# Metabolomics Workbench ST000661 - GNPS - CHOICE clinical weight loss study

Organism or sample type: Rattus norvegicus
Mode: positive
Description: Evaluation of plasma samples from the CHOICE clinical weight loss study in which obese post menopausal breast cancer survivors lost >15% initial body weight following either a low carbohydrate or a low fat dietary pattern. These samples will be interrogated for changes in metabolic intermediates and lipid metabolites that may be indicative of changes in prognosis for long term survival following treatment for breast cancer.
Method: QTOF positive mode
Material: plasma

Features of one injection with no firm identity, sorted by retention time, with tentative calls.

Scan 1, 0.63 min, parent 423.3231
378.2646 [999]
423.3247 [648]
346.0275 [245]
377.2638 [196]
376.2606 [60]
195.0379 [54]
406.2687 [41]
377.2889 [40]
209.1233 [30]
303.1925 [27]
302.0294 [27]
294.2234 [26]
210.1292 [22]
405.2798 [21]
Ranked ion formulas (unconfirmed): C24H43N2O4+ (score 0.10, explains 34%). Neutral losses: C2H7N to 378.2646.

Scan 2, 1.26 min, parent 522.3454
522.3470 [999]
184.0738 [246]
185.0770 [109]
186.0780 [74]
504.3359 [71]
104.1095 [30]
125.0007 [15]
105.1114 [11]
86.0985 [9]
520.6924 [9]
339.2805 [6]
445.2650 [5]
Best ion formula, uncertain: C26H51NO7P+. What was isolated is the M+2 isotope of that ion.

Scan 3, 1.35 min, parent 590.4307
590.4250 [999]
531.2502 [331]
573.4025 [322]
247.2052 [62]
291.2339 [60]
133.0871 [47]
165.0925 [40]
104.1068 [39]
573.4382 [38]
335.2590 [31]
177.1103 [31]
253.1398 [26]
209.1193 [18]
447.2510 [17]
Neutral losses: NH3 to 573.4025. Low-mass fragments fit 104.1068 C5H14NO+.

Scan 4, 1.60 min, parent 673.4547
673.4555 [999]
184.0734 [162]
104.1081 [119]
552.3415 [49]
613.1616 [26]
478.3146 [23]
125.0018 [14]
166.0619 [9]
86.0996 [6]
Best ion formula, uncertain: C35H66N2O8P+.
Fragment ions: m/z 673.4555 C35H66N2O8P+ precursor | m/z 184.0734 C5H15NO4P+ | m/z 104.1081 C5H14NO+

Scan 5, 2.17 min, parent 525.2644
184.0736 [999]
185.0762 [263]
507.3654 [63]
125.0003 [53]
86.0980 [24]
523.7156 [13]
Ranked ion formulas (unconfirmed): C24H46O8PS+ (score 0.36, explains 77%).

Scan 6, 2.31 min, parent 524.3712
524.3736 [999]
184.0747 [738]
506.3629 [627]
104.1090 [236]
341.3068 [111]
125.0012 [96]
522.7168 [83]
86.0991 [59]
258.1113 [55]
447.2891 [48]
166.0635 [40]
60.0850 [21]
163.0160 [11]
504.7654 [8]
The ion is C26H55NO7P+. This scan alone may not settle the call.

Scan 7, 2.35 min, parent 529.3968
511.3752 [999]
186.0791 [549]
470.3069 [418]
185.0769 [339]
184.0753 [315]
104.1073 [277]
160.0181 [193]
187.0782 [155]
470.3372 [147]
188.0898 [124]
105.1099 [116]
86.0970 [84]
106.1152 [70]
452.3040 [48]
Low-mass fragments fit 104.1073 C5H14NO+, 86.0970 C5H12N+. Possible markers: 104.1073 (choline).

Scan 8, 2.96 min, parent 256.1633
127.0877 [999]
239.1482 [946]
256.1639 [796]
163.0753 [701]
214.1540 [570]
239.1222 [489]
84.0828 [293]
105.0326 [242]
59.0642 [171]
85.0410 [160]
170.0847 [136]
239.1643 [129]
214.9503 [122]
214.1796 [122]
Neutral losses: C2H2O to 214.1540.

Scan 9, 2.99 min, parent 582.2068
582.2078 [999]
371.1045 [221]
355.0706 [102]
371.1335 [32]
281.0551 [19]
Reads as siloxane background ion. This scan alone may not settle the call. Confidence 0.93.

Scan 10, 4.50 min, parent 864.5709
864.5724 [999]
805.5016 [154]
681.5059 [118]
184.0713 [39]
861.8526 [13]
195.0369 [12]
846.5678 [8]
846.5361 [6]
Best ion formula, uncertain: C46H84NNaO10P+. Class: Glycerophospholipids. Confidence 0.55.
Fragment ions: m/z 864.5724 C46H84NNaO10P+ precursor | m/z 805.5016 C43H75NaO10P+ loss of C3H9N

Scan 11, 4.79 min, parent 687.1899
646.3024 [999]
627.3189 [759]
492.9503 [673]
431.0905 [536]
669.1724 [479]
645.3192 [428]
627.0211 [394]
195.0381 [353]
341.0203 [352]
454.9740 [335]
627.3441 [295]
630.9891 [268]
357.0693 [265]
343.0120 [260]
Best ion formula, uncertain: C31H36NaO16+.

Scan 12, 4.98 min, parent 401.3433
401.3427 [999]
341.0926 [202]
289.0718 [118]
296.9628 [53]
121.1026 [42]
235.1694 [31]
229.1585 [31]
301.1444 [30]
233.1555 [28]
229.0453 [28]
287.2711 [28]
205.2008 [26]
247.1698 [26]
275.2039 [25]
No confident match or formula.

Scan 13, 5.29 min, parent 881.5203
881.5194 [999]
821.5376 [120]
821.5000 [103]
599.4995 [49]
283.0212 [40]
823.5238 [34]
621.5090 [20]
Best ion formula, uncertain: C45H79NaO13P+. Another ion of the same compound would help confirm this. Confidence 0.72.
Fragment ions: m/z 881.5194 C45H79NaO13P+ precursor | m/z 599.4995 C37H68NaO4+

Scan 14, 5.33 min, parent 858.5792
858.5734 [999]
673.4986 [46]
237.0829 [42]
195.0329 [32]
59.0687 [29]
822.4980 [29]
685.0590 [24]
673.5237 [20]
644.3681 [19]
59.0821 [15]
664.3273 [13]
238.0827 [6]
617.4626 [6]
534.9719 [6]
Best ion formula, uncertain: C50H76N5O7+. Another ion of the same compound would help confirm this.

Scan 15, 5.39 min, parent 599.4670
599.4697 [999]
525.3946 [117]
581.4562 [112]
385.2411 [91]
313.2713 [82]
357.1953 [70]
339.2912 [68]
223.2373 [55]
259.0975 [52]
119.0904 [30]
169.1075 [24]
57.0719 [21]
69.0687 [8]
Best ion formula, uncertain: C38H63O5+.

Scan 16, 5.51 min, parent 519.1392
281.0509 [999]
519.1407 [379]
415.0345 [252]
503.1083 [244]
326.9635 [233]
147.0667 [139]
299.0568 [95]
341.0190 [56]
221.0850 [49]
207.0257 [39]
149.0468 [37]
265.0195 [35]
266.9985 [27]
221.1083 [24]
Reads as siloxane background ion. Confidence 0.95.

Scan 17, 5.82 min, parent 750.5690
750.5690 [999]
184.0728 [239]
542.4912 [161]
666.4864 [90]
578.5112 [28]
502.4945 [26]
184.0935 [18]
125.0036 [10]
Best ion formula, uncertain: C40H81NO9P+. This scan alone may not settle the call. Confidence 0.72.
Fragment ions: m/z 750.5690 C40H81NO9P+ precursor | m/z 666.4864 C38H69NO6P+ loss of C2H12O3 | m/z 184.0728 C5H15NO4P+

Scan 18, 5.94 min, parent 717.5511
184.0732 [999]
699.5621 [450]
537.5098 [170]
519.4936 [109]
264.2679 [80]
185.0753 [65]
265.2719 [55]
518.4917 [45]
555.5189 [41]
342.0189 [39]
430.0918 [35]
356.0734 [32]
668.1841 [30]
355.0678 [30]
Best ion formula, uncertain: C39H78N2O7P+. Confidence 0.72.
Fragment ions: m/z 519.4936 C38H63+ | m/z 518.4917 C34H64NO2+ | m/z 264.2679 C18H34N+ | m/z 184.0732 C5H15NO4P+

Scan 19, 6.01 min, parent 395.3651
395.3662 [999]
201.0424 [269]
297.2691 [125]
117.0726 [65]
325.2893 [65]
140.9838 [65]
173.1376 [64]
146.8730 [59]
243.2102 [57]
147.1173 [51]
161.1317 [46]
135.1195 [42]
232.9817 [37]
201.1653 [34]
Best ion formula, uncertain: C27H48Na+.

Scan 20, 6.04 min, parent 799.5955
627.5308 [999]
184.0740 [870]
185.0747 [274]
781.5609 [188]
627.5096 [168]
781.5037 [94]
Best ion formula, uncertain: C44H84N2O8P+.

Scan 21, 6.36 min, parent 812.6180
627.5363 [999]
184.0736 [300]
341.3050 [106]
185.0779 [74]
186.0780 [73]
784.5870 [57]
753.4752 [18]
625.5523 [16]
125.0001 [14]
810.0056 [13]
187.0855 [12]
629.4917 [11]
Tentatively the lipid PC 38:3 (C46H86NO8P, [M+H]+). Confidence 0.62.
Fragment ions: m/z 784.5870 C44H83NO8P+ loss of C2H4 | m/z 627.5363 C41H71O4+ | m/z 341.3050 C21H41O3+ | m/z 184.0736 C5H15NO4P+

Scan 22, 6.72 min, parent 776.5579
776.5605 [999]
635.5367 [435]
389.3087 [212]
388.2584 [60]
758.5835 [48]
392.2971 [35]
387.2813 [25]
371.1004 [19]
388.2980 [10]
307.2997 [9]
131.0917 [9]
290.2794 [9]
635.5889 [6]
Best ion formula, uncertain: C45H79NO7P+.

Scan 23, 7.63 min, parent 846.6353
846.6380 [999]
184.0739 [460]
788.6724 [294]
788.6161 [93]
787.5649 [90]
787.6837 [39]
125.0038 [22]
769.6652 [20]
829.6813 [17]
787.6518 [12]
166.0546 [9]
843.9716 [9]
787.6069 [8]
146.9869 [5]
Best ion formula, uncertain: C48H90NNaO7P+. Another ion of the same compound would help confirm this. Confidence 0.65.
Fragment ions: m/z 846.6380 C48H90NNaO7P+ precursor | m/z 787.5649 C45H81NaO7P+ loss of C3H9N

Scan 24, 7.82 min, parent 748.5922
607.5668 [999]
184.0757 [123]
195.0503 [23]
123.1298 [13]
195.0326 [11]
Ranked ion formulas (unconfirmed): C41H82NO10+ (score 0.62, explains 93%). The first would be C41H81NO10 as [M+H]+. If C41H82NO10+: peaks explained: 607.5668 C39H75O4+, 184.0757 C12H10NO+.

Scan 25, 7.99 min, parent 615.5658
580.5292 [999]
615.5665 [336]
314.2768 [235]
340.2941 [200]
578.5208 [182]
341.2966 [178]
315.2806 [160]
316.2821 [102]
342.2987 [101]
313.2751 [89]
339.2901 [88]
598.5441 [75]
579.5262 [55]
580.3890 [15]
Ranked ion formulas (unconfirmed): C36H75N2O5+ (score 0.20, explains 37%). Neutral losses: H2O + NH3 to 580.5292.

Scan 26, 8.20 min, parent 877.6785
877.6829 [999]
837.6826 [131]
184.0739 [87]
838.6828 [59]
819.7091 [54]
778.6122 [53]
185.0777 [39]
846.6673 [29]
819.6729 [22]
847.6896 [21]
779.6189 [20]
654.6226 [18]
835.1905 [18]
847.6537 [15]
Tentatively the lipid SM 46:6;O3 (C51H93N2O7P, [M+H]+). Confidence 0.69.
Fragment ions: m/z 877.6829 C51H94N2O7P+ precursor | m/z 819.6729 C49H92N2O5P+ loss of C2H2O2 | m/z 778.6122 C46H85NO6P+ loss of C5H9NO | m/z 184.0739 C5H15NO4P+

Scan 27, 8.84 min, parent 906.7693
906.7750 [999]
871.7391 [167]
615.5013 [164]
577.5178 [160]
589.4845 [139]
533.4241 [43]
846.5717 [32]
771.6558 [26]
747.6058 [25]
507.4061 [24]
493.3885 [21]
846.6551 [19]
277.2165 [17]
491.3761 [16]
Best ion formula, uncertain: C55H102NO8+. What was isolated is the M+2 isotope of that ion. Confidence 0.76.

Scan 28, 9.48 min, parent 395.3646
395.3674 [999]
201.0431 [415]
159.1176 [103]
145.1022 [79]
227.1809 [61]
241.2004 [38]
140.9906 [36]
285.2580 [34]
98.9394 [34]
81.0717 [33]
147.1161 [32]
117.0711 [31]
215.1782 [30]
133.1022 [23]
Low-mass fragments fit 159.1176 C12H15+.

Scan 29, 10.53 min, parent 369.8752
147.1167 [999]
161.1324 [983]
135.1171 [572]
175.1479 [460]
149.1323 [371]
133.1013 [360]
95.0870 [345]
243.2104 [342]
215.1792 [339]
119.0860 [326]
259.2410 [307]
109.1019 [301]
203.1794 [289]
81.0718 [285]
Low-mass fragments fit 161.1324 C12H17+, 149.1323 C11H17+, 147.1167 C11H15+, 135.1171 C10H15+, 133.1013 C10H13+, 119.0860 C9H11+, 109.1019 C8H13+.

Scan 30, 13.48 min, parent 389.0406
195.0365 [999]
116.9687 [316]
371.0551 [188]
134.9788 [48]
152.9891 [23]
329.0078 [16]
Ranked ion formulas (unconfirmed): C15H12F3N2O5S+ (score 0.18, explains 83%).
